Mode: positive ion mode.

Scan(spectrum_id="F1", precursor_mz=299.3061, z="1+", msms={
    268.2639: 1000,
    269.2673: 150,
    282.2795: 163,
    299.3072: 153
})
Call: Tentatively N-[3-(methylamino)propyl]tetradecanamide, CCCCCCCCCCCCCC(=O)NCCCNC or a related isomer (C18H38N2O, [M+H]+). RT 240 s.
Peak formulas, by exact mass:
299.3072 C18H39N2O+ precursor
282.2795 C18H36NO+
268.2639 C17H34NO+
Chance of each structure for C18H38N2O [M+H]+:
N-[3-(methylamino)propyl]tetradecanamide, CCCCCCCCCCCCCC(=O)NCCCNC (0.50)
other (0.50)

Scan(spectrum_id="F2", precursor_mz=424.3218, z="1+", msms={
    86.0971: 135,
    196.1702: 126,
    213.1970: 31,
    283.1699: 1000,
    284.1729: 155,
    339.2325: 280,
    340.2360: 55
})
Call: Ranked ion formulas (unconfirmed): C28H42NO2+ 0.88. Assuming C28H42NO2+: fragments: 339.2325 C23H31O2+, 283.1699 C19H23O2+, 196.1702 C12H22NO+, 86.0971 C5H12N+. RT 237 s.

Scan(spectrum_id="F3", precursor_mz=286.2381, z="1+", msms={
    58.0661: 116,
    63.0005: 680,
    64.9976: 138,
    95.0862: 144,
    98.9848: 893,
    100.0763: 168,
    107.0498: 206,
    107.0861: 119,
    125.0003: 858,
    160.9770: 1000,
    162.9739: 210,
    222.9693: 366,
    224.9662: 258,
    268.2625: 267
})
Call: Ion formula probably C16H32NO3+. Much of the strong signal is not assigned to this ion. RT 236 s.

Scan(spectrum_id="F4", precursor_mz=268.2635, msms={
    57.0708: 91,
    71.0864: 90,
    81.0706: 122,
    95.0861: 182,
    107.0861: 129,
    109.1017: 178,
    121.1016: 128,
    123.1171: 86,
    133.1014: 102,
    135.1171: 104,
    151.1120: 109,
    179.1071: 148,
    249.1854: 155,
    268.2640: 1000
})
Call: Composition C17H34NO+; not identified further. A better scan would help confirm this. RT 241 s.
Peak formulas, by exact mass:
268.2640 C17H34NO+ precursor
135.1171 C10H15+
133.1014 C10H13+
123.1171 C9H15+
121.1016 C9H13+
109.1017 C8H13+
107.0861 C8H11+
95.0861 C7H11+
81.0706 C6H9+
71.0864 C5H11+
57.0708 C4H9+

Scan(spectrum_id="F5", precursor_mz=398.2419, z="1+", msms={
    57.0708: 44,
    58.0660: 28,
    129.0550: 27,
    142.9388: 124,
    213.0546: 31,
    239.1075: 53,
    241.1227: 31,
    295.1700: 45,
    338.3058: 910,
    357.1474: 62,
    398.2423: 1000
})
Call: Composition C21H33N3NaO3+; not identified further. This ion alone may not settle the call. Much of the strong signal is not assigned to this ion. RT 240 s.

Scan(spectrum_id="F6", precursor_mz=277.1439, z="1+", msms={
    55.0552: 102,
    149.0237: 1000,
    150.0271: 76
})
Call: Ion C16H21O4+, likely [M+H]+ of C16H20O4; structure open. Class: Benzene and substituted derivatives. RT 238 s.
Peak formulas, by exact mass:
149.0237 C8H5O3+
55.0552 C4H7+
Chance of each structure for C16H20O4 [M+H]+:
Phthalic acid, isobutyl 2-methylallyl ester, C=C(C)COC(=O)c1ccccc1C(=O)OCC(C)C (0.09)
C=C(C)COC(=O)c1ccccc1C(=O)OCCCC (in silico) (0.04)
other (0.87)

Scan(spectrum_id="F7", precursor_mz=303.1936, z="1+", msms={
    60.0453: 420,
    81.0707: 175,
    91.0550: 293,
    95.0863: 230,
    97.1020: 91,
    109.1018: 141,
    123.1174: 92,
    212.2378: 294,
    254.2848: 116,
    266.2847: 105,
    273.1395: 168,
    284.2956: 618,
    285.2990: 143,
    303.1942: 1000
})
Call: Low-mass fragments fit 123.1174 C9H15+, 109.1018 C8H13+, 97.1020 C7H13+, 95.0863 C7H11+, 91.0550 C7H7+, 81.0707 C6H9+. Commonly read as 91.0550 (benzyl or tropylium), though other structures fit. RT 250 s.

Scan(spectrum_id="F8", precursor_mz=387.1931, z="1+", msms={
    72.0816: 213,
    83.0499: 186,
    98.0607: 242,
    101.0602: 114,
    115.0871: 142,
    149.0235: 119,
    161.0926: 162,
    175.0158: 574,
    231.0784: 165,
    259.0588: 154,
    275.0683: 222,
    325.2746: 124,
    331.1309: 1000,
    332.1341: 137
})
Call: Ion C21H27N2O5+, likely [M+H]+ of C21H26N2O5; structure open. RT 244 s.
Peak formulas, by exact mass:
331.1309 C17H19N2O5+
275.0683 C13H11N2O5+
231.0784 C12H11N2O3+
161.0926 C6H13N2O3+
149.0235 C8H5O3+
115.0871 C5H11N2O+
101.0602 C5H9O2+
98.0607 C5H8NO+
83.0499 C5H7O+
72.0816 C4H10N+

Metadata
Sample origin: Mus musculus
Acquired on: Q Exactive Plus
Strain: Neuro-2a
Treatment: acetamiprid
Material: cells
Study: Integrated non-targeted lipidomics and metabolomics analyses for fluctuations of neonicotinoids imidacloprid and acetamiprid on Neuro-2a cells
